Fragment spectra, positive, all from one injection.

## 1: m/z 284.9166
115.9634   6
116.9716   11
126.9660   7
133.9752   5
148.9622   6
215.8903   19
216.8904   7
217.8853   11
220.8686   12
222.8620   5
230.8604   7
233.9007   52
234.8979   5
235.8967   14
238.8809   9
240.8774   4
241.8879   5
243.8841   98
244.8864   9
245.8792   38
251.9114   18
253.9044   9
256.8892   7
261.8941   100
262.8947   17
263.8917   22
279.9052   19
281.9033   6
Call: Likely inorganic or metal-containing ion. Confidence 0.80. Retention 1080 s.

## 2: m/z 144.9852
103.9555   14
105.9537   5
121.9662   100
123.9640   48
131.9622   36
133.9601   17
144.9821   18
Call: Likely inorganic or metal-containing ion. Confidence 0.80. Retention 1080 s.

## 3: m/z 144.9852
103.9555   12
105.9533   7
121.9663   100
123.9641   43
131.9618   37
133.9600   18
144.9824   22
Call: Likely inorganic or metal-containing ion. Confidence 0.80. Retention 1081 s.

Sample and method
Mass spectrometer: Maxis II HD Bruker q-TOF
Study design: A spectral library dataset of NIH natural products plate 15 acquired with different MS/MS precursor filtering (isolation) windows from 0.5 to 10 Da. The design tests how window width affects acquisition; blanks are included.
Sample: method: filtering window 5 Da; material: NIH natural products library plate 15
Title: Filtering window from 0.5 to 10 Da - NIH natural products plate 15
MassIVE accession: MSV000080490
